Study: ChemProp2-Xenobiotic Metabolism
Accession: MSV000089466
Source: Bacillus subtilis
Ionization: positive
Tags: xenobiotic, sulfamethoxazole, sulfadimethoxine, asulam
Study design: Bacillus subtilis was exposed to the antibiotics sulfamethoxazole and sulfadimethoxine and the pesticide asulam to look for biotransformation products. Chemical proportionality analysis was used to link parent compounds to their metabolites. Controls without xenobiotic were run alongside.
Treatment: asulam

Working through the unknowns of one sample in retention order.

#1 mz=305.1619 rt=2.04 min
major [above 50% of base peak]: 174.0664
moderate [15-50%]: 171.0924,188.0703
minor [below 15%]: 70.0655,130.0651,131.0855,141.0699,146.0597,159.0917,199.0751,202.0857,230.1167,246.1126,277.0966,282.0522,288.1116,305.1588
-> Small ions: 171.0924 C11H11N2+, 159.0917 C10H11N2+, 131.0855 C10H11+, 130.0651 C9H8N+, 70.0655 C4H8N+.

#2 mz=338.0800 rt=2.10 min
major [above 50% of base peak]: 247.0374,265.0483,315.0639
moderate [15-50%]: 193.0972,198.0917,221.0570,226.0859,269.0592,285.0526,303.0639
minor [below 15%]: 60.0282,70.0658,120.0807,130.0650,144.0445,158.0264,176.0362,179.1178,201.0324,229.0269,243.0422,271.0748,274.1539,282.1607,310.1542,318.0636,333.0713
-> Small ions: 130.0650 C9H8N+, 120.0807 C8H10N+.

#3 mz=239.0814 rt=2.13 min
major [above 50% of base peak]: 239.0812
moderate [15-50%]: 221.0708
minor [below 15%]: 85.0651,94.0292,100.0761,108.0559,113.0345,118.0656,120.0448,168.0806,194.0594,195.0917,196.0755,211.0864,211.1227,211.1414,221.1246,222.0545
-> C14H11N2O2+; most likely C14H10N2O2 as [M+H]+. No structure assigned. (p = 0.78).
Peak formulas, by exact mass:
  239.0812 C14H11N2O2+ (precursor)
  222.0545 C14H8NO2+ (NH3 lost)
  221.0708 C14H9N2O+ (H2O lost)
  211.0864 C13H11N2O+ (CO lost)
  196.0755 C13H10NO+ (HNCO lost)
  195.0917 C13H11N2+ (CO2 lost)
  168.0806 C12H10N+ (C2HNO2 lost)
  120.0448 C7H6NO+ (C7H5NO lost)
  118.0656 C8H8N+ (C6H3NO2 lost)
  113.0345 C4H5N2O2+ (C10H6 lost)
  94.0292 C5H4NO+ (C9H7NO lost)

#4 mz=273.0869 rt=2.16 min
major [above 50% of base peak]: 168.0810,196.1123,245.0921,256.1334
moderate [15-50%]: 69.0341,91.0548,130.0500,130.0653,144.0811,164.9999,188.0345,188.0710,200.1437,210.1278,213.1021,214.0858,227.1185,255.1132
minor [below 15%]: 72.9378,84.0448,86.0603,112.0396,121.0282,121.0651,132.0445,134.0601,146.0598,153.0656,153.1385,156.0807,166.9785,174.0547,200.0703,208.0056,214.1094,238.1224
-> Neutral losses: CO to 245.0921. Small ions: 156.0807 C11H10N+, 144.0811 C10H10N+, 134.0601 C8H8NO+, 130.0653 C9H8N+, 121.0651 C8H9O+, 121.0282 C7H5O2+, 112.0396 C5H6NO2+, 91.0548 C7H7+, 86.0603 C4H8NO+, 84.0448 C4H6NO+. Commonly read as 130.0653 (indole methylene), 91.0548 (benzyl or tropylium), though other structures fit.

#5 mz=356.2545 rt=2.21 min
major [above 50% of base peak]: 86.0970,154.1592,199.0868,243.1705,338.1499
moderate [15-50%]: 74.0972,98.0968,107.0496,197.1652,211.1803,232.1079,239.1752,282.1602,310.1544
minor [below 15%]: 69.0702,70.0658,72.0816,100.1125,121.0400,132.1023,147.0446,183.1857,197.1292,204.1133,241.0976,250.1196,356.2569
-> C18H34N3O4+; most likely C18H33N3O4 as [M+H]+. No structure assigned. Class: Carboxylic acids and derivatives. A better scan would help confirm this. (p = 0.74).
Peak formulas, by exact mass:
  356.2569 C18H34N3O4+ (precursor)
  243.1705 C12H23N2O3+ (C6H11NO lost)
  239.1752 C13H23N2O2+ (C5H11NO2 lost)
  211.1803 C12H23N2O+ (C6H11NO3 lost)
  197.1652 C11H21N2O+ (C7H13NO3 lost)
  197.1292 C10H17N2O2+ (C8H17NO2 lost)
  183.1857 C11H23N2+ (C7H11NO4 lost)
  154.1592 C10H20N+
  147.0446 C9H7O2+
  132.1023 C6H14NO2+
  121.0400 C6H5N2O+
  107.0496 C7H7O+
  100.1125 C6H14N+
  98.0968 C6H12N+
  86.0970 C5H12N+
  74.0972 C4H12N+
  72.0816 C4H10N+
  70.0658 C4H8N+
  69.0702 C5H9+

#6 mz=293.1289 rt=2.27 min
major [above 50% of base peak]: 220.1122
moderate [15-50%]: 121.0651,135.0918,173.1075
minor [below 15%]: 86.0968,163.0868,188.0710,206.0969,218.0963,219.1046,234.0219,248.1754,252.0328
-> [M+H]+ of C18H16N2O2, probably O=C(O)C1Cc2c([nH]c3ccccc23)C(c2ccccc2)N1. (p = 0.75).
Peak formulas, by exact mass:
  220.1122 C16H14N+ (C2H3NO2 lost)
  218.0963 C16H12N+ (C2H5NO2 lost)
  206.0969 C15H12N+ (C3H5NO2 lost)
  188.0710 C11H10NO2+ (C7H7N lost)
  173.1075 C11H13N2+ (C7H4O2 lost)
  163.0868 C9H11N2O+ (C9H6O lost)
  135.0918 C8H11N2+ (C10H6O2 lost)
  121.0651 C8H9O+ (C10H8N2O lost)
Chance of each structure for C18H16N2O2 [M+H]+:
  O=C(O)C1Cc2c([nH]c3ccccc23)C(c2ccccc2)N1: 75%
  none of these: 25%

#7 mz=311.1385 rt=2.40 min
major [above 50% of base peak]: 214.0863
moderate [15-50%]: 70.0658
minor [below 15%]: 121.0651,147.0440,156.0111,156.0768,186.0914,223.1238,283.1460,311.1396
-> Ranked ion formulas (unconfirmed): C18H19N2O3+, score 0.70; C10H23N4O5S+, score 0.08. Top candidate: [M+H]+ of C18H18N2O3. Under C18H19N2O3+: assigned ions: 223.1238 C15H15N2+, 214.0863 C13H12NO2+, 186.0914 C12H12NO+, 147.0440 C9H7O2+, 121.0651 C8H9O+, 70.0658 C4H8N+.

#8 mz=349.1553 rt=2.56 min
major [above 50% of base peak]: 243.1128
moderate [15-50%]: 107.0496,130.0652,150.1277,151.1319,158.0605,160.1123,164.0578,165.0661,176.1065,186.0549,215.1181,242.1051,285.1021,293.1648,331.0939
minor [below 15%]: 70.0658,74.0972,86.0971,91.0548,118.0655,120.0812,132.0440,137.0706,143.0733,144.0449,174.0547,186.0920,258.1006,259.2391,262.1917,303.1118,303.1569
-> Small ions: 160.1123 C11H14N+, 150.1277 C10H16N+, 130.0652 C9H8N+, 120.0812 C8H10N+, 118.0655 C8H8N+, 107.0496 C7H7O+, 91.0548 C7H7+, 86.0971 C5H12N+. Commonly read as 130.0652 (indole methylene), though other structures fit. Ranked ion formulas (unconfirmed): C21H21N2O3+, score 0.45.

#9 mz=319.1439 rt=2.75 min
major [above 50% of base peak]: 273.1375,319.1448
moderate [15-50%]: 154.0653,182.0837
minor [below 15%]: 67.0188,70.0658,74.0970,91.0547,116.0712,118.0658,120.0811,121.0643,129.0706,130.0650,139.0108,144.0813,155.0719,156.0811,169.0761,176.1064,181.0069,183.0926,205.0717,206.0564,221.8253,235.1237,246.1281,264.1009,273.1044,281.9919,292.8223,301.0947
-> Composition C20H19N2O2+; not identified further. (p = 1.00).
Peak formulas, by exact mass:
  319.1448 C20H19N2O2+ (precursor)
  246.1281 C18H16N+ (C2H3NO2 lost)
  235.1237 C16H15N2+ (C4H4O2 lost)
  183.0926 C12H11N2+ (C8H8O2 lost)
  182.0837 C12H10N2+•
  169.0761 C11H9N2+ (C9H10O2 lost)
  156.0811 C11H10N+ (C9H9NO2 lost)
  154.0653 C11H8N+ (C9H11NO2 lost)
  144.0813 C10H10N+ (C10H9NO2 lost)
  130.0650 C9H8N+ (C11H11NO2 lost)
  129.0706 C10H9+ (C10H10N2O2 lost)
  121.0643 C8H9O+ (C12H10N2O lost)
  120.0811 C8H10N+ (C12H9NO2 lost)
  118.0658 C8H8N+
  116.0712 C5H10NO2+
  91.0547 C7H7+
  70.0658 C4H8N+
  67.0188 C4H3O+

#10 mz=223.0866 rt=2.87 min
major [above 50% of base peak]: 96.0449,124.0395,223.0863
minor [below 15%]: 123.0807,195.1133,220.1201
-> Small ions: 96.0449 C5H6NO+.

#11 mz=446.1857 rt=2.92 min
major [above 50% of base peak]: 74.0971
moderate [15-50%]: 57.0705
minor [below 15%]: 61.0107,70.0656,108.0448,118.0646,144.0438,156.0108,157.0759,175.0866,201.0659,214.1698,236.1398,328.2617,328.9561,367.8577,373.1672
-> Tentative composition C21H28N5O4S+. (p = 0.58).
Peak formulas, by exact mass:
  236.1398 C12H18N3O2+
  175.0866 C10H11N2O+
  157.0759 C10H9N2+
  156.0108 C6H6NO2S+
  144.0438 C9H6NO+
  118.0646 C8H8N+
  108.0448 C6H6NO+
  74.0971 C4H12N+
  70.0656 C4H8N+
  61.0107 C2H5S+
  57.0705 C4H9+

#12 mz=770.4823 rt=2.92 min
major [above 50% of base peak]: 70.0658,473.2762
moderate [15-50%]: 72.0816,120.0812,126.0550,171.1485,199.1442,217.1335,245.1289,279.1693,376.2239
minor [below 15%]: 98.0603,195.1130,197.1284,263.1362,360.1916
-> C40H64N7O8+; most likely C40H63N7O8 as [M+H]+. No structure assigned. (p = 0.86).
Peak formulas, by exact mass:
  473.2762 C25H37N4O5+
  376.2239 C20H30N3O4+
  279.1693 C13H21N5O2+•
  263.1362 C9H19N4O5+
  245.1289 C14H17N2O2+
  217.1335 C13H17N2O+
  199.1442 C10H19N2O2+
  197.1284 C10H17N2O2+
  195.1130 C10H15N2O2+
  126.0550 C6H8NO2+
  120.0812 C8H10N+
  98.0603 C5H8NO+
  72.0816 C4H10N+
  70.0658 C4H8N+
Chance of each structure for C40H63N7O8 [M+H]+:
  CC(C)CC(NC(=O)C(Cc1ccccc1)NC(=O)C1CCCN1C(=O)C1CCCN1C(=O)C(NC(=O)C(NC(=O)C(N)C(C)C)C(C)C)C(C)C)C(=O)O (in silico): 13%
  CCC(C)C(NC(=O)C(Cc1ccccc1)NC(=O)C1CCCN1C(=O)C1CCCN1C(=O)C(NC(=O)C(NC(=O)C(N)C(C)C)C(C)C)C(C)C)C(=O)O (in silico): 3%
  none of these: 84%

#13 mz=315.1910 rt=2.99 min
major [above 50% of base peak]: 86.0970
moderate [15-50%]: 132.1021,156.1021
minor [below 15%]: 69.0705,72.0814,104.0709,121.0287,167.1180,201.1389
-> C15H27N2O5+; most likely C15H26N2O5 as [M+H]+. No structure assigned. A better scan would help confirm this. (p = 0.77).
Peak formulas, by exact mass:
  201.1389 C13H17N2+ (C2H10O5 lost)
  167.1180 C9H15N2O+ (C6H12O4 lost)
  156.1021 C8H14NO2+ (C7H13NO3 lost)
  132.1021 C6H14NO2+ (C9H13NO3 lost)
  121.0287 C7H5O2+ (C8H22N2O3 lost)
  104.0709 C4H10NO2+
  86.0970 C5H12N+
  72.0814 C4H10N+
  69.0705 C5H9+

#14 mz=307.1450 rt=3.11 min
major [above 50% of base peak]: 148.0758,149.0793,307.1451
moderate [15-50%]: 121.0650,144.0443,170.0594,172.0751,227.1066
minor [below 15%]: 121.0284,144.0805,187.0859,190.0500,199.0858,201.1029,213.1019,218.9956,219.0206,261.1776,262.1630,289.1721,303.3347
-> Small ions: 144.0443 C9H6NO+, 121.0650 C8H9O+.

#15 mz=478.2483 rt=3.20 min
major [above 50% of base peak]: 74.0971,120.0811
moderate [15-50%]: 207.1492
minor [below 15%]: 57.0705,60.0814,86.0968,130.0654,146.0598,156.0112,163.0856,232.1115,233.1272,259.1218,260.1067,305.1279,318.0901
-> Small ions: 130.0654 C9H8N+, 120.0811 C8H10N+, 57.0705 C4H9+. Commonly read as 120.0811 (phenylalanine immonium), though other structures fit.

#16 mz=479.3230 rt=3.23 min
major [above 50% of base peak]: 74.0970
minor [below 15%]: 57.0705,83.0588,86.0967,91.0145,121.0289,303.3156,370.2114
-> Small ions: 74.0970 C4H12N+. Ranked ion formulas (unconfirmed): C25H43N4O5+, score 0.14.
